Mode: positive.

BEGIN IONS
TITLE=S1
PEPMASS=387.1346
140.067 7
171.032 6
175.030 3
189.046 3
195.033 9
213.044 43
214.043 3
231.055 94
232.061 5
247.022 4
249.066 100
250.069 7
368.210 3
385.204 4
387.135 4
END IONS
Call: Formula candidates: C15H23N4O6S+ 0.09. RT 3.0 min.

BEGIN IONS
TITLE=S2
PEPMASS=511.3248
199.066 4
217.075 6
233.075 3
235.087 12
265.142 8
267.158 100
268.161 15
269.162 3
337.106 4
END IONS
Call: Composition C26H48NaO8+; not identified further. This scan alone may not settle the call. Estimated probability 0.96. RT 3.1 min.

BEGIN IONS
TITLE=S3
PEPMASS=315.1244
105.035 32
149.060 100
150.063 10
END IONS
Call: Likely Diethylene glycol dibenzoate, O=C(OCCOCCOC(=O)c1ccccc1)c1ccccc1 or a close isomer (C18H18O5, [M+H]+). Estimated probability 0.89. RT 3.2 min.
Peaks: 105.035 C7H5O+; 149.060 C9H9O2+
Ranked candidates for C18H18O5 [M+H]+: Diethylene glycol dibenzoate, O=C(OCCOCCOC(=O)c1ccccc1)c1ccccc1: 48%; none of these: 52%

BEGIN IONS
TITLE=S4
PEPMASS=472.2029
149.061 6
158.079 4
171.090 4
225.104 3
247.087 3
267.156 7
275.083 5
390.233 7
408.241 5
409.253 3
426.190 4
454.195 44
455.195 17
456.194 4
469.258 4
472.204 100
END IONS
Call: Mass differences fit H2O to 454.195. RT 3.2 min.

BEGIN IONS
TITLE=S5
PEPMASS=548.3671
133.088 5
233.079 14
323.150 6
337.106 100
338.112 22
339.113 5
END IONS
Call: Ion formula probably C24H54NO12+. This scan alone may not settle the call. Much of the strong signal is not assigned to this ion. RT 3.2 min.

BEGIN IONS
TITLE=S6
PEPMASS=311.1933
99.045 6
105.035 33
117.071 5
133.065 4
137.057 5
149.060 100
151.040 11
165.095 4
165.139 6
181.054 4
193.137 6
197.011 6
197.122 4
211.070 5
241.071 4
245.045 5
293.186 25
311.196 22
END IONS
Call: Ion formula probably C16H27N2O4+. This scan alone may not settle the call. Estimated probability 0.69. RT 3.3 min.
Peaks: 99.045 C5H7O2+; 105.035 C7H5O+; 117.071 C9H9+; 137.057 C3H9N2O4+; 149.060 C9H9O2+; 151.040 C8H7O3+; 165.139 C10H17N2+; 211.070 C9H11N2O4+; 293.186 C16H25N2O3+ loss of H2O; 311.196 C16H27N2O4+ precursor

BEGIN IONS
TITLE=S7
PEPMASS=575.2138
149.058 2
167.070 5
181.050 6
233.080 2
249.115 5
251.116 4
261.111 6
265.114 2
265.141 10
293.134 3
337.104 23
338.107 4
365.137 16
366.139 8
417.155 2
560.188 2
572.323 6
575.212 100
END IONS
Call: Likely Lyoniside, COc1cc(C2c3c(cc(OC)c(O)c3OC)CC(CO)C2COC2OCC(O)C(O)C2O)cc(OC)c1O or a close isomer (C27H36O12, [M+Na]+). This scan alone may not settle the call. Estimated probability 0.72. RT 3.3 min.
Peaks: 149.058 C7H10NaO2+; 167.070 C9H11O3+; 181.050 C9H9O4+; 249.115 C14H17O4+; 337.104 C18H18NaO5+; 365.137 C20H22NaO5+; 575.212 C27H36NaO12+ precursor
Ranked candidates for C27H36O12 [M+Na]+: Lyoniside, COc1cc(C2c3c(cc(OC)c(O)c3OC)CC(CO)C2COC2OCC(O)C(O)C2O)cc(OC)c1O: 21%; COc1cc(C2c3c(cc(OC)c(OC4OCC(O)C(O)C4O)c3OC)CC(CO)C2CO)cc(OC)c1O: 4%; none of these: 75%

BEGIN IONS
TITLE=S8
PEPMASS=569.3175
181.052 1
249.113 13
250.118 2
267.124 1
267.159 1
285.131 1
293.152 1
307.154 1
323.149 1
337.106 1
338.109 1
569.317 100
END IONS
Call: [M+Na]+ of C24H50O13, probably dodecaethylene glycol, OCCOCCOCCOCCOCCOCCOCCOCCOCCOCCOCCOCCO. This ion alone may not settle the call. Estimated probability 0.74. RT 3.3 min.
Peaks: 181.052 C9H9O4+; 249.113 C14H17O4+; 569.317 C24H50NaO13+ precursor

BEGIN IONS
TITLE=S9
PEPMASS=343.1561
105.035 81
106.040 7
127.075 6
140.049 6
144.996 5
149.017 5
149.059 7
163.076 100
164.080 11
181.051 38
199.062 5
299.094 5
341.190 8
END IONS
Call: Tentatively Di(propylene glycol) dibenzoate, CC(COCC(C)OC(=O)c1ccccc1)OC(=O)c1ccccc1 (C20H22O5, [M+H]+). Estimated probability 0.59. RT 3.4 min.
Peaks: 105.035 C7H5O+; 127.075 C7H11O2+; 149.059 C9H9O2+; 163.076 C10H11O2+; 181.051 C9H9O4+; 199.062 C9H11O5+; 299.094 C17H15O5+ loss of C3H8
Ranked candidates for C20H22O5 [M+H]+: Di(propylene glycol) dibenzoate, CC(COCC(C)OC(=O)c1ccccc1)OC(=O)c1ccccc1: 59%; 2-(2-benzoyloxypropoxy)propyl benzoate, CC(COC(=O)c1ccccc1)OCC(C)OC(=O)c1ccccc1: 11%; 3-(3-benzoyloxypropoxy)propyl benzoate, O=C(OCCCOCCCOC(=O)c1ccccc1)c1ccccc1: 10%; 2-(1-benzoyloxypropan-2-yloxy)propyl benzoate, CC(COC(=O)c1ccccc1)OC(C)COC(=O)c1ccccc1: 9%; none of these: 11%

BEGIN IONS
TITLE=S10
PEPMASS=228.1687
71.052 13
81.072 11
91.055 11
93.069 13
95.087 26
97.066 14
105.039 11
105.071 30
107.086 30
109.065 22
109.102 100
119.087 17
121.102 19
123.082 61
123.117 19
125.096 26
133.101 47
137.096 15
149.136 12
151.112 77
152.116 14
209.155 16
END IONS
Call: C13H23O3+; most likely C13H22O3 as [M+H]+. No structure assigned. The selected precursor is its M+1 isotope peak. Estimated probability 0.71. RT 3.4 min.

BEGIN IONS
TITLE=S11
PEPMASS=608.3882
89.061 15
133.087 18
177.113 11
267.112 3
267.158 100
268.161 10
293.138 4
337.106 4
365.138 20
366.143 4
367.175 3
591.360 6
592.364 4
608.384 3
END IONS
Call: Tentatively HO-PEG13-OH, OCCOCCOCCOCCOCCOCCOCCOCCOCCOCCOCCOCCOCCO (C26H54O14, [M+NH4]+). Class: Organooxygen compounds. Estimated probability 0.69. RT 3.4 min.
Peaks: 89.061 C4H9O2+; 133.087 C6H13O3+; 177.113 C8H17O4+; 267.158 C15H23O4+; 293.138 C16H21O5+; 591.360 C26H55O14+ loss of NH3; 608.384 C26H58NO14+ precursor
Ranked candidates for C26H54O14 [M+NH4]+: HO-PEG13-OH, OCCOCCOCCOCCOCCOCCOCCOCCOCCOCCOCCOCCOCCO: 69%; none of these: 31%

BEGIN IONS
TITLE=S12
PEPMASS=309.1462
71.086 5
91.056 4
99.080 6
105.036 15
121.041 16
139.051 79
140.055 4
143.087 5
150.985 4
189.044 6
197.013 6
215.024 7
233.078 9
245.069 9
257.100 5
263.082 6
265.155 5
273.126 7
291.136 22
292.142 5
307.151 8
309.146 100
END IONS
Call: C15H21N2O5+; most likely C15H20N2O5 as [M+H]+. No structure assigned. Estimated probability 0.82. RT 3.4 min.
Peaks: 71.086 C5H11+; 91.056 C7H7+; 99.080 C6H11O+; 105.036 C7H5O+; 121.041 C6H5N2O+; 139.051 C6H7N2O2+; 143.087 C11H11+; 265.155 C14H21N2O3+ loss of CO2; 273.126 C15H17N2O3+ loss of 2 H2O; 291.136 C15H19N2O4+ loss of H2O; 309.146 C15H21N2O5+ precursor

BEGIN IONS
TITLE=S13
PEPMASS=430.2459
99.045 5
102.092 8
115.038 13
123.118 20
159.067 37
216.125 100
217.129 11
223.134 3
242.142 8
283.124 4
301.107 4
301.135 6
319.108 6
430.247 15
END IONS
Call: [M+H]+ of C21H35NO8, probably COC(=O)CCC(=O)OCCN1C(C)(C)CC(OC(=O)CCC(=O)OC)CC1(C)C. Estimated probability 0.77. RT 3.4 min.
Peaks: 99.045 C5H7O2+; 102.092 C5H12NO+; 115.038 C5H7O3+; 123.118 C9H15+; 159.067 C7H11O4+; 216.125 C10H18NO4+; 430.247 C21H36NO8+ precursor
Ranked candidates for C21H35NO8 [M+H]+: COC(=O)CCC(=O)OCCN1C(C)(C)CC(OC(=O)CCC(=O)OC)CC1(C)C: 77%; none of these: 23%

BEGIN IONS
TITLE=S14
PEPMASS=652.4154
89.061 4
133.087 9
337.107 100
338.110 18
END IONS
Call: Ion formula probably C28H62NO15+. RT 3.5 min.

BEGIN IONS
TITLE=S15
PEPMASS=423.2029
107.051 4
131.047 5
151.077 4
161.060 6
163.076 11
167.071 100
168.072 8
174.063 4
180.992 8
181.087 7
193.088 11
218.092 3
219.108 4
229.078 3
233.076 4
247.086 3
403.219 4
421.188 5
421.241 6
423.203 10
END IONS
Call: Tentatively 5,5'-Dimethoxysecoisolariciresinol, COc1cc(CC(CO)C(CO)Cc2cc(OC)c(O)c(OC)c2)cc(OC)c1O (C22H30O8, [M+H]+). Estimated probability 0.52. RT 3.5 min.
Peaks: 107.051 C7H7O+; 131.047 C9H7O+; 161.060 C10H9O2+; 163.076 C10H11O2+; 167.071 C9H11O3+; 181.087 C10H13O3+; 193.088 C11H13O3+; 423.203 C22H31O8+ precursor
Ranked candidates for C22H30O8 [M+H]+: 5,5'-Dimethoxysecoisolariciresinol, COc1cc(CC(CO)C(CO)Cc2cc(OC)c(O)c(OC)c2)cc(OC)c1O: 52%; COc1cc(CC(O)C(O)CC(O)CCc2cc(OC)c(O)c(OC)c2)ccc1O: 3%; none of these: 45%

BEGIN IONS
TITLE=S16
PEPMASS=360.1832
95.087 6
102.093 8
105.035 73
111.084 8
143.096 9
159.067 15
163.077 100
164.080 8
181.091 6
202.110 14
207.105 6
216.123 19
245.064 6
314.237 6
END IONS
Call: Tentatively Di(propylene glycol) dibenzoate, CC(COCC(C)OC(=O)c1ccccc1)OC(=O)c1ccccc1 (C20H22O5, [M+NH4]+). Estimated probability 0.60. RT 3.5 min.
Peaks: 95.087 C7H11+; 105.035 C7H5O+; 159.067 C7H11O4+; 163.077 C10H11O2+; 202.110 C9H16NO4+; 216.123 C10H18NO4+
Ranked candidates for C20H22O5 [M+NH4]+: Di(propylene glycol) dibenzoate, CC(COCC(C)OC(=O)c1ccccc1)OC(=O)c1ccccc1: 60%; 2-(2-benzoyloxypropoxy)propyl benzoate, CC(COC(=O)c1ccccc1)OCC(C)OC(=O)c1ccccc1: 14%; 2-(1-benzoyloxypropan-2-yloxy)propyl benzoate, CC(COC(=O)c1ccccc1)OC(C)COC(=O)c1ccccc1: 6%; 3-(3-benzoyloxypropoxy)propyl benzoate, O=C(OCCCOCCCOC(=O)c1ccccc1)c1ccccc1: 4%; none of these: 16%

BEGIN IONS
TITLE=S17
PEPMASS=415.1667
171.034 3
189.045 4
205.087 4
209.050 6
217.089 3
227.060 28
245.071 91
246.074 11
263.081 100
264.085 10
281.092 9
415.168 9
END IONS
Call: Ion formula probably C30H23O2+. May be an in-source fragment. Much of the strong signal is not assigned to this ion. RT 3.5 min.

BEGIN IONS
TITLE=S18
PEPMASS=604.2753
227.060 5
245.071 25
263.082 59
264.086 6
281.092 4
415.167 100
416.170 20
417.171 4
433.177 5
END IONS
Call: C30H39N5NaO7+; most likely C30H39N5O7 as [M+Na]+. No structure assigned. This ion alone may not settle the call. Estimated probability 0.75. RT 3.5 min.

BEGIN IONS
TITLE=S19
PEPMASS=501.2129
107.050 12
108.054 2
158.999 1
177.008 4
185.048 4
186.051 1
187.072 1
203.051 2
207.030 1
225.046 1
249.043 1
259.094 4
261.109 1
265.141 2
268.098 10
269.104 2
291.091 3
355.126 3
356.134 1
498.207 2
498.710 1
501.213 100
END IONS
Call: Tentatively OCC1OC(OC(CCc2ccc(O)cc2)CC(O)CCc2ccc(O)cc2)C(O)C(O)C1O or a related isomer (C25H34O9, [M+Na]+). This ion alone may not settle the call. Estimated probability 0.54. RT 3.6 min.
Peaks: 107.050 C7H7O+; 187.072 C10H12NaO2+; 207.030 C10H7O5+; 259.094 C13H16NaO4+; 261.109 C13H18NaO4+; 501.213 C25H34NaO9+ precursor

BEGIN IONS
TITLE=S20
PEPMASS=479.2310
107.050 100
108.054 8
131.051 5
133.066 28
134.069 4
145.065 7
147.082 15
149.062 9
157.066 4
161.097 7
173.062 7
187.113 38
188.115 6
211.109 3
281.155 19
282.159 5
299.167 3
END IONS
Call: Tentatively OCC1OC(OC(CCc2ccc(O)cc2)CC(O)CCc2ccc(O)cc2)C(O)C(O)C1O or a related isomer (C25H34O9, [M+H]+). Estimated probability 0.51. RT 3.6 min.
Peaks: 107.050 C7H7O+; 131.051 C9H7O+; 133.066 C9H9O+; 145.065 C10H9O+; 147.082 C10H11O+; 149.062 C9H9O2+; 161.097 C11H13O+; 173.062 C11H9O2+; 187.113 C13H15O+; 281.155 C19H21O2+
Ranked candidates for C25H34O9 [M+H]+: OCC1OC(OC(CCc2ccc(O)cc2)CC(O)CCc2ccc(O)cc2)C(O)C(O)C1O: 32%; OCC1OC(OC(CCc2ccc(O)cc2)C(O)CCCc2ccc(O)cc2)C(O)C(O)C1O: 4%; none of these: 64%

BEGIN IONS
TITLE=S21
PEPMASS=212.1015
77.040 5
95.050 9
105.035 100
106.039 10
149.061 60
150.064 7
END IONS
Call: Tentatively 2-(2-Hydroxyethoxy)ethyl benzoate, O=C(OCCOCCO)c1ccccc1 (C11H14O4, [M+H]+). The selected precursor is its M+1 isotope peak. Estimated probability 0.63. RT 3.7 min.

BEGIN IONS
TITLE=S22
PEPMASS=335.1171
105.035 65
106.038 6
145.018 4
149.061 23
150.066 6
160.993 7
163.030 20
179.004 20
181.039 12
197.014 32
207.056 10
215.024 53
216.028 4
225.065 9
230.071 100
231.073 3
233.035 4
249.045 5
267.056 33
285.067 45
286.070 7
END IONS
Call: Likely metal adduct ion. Estimated probability 0.66. RT 3.7 min.

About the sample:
Organism or sample type: Homo sapiens
Mass spectrometer: maXis
Preparation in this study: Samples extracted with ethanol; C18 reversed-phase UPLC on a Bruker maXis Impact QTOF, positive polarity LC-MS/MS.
Method: C18 RP-UPLC maXis Impact positive mode
Material: skin swab
Clinical group: healthy late preterm infant
Tags: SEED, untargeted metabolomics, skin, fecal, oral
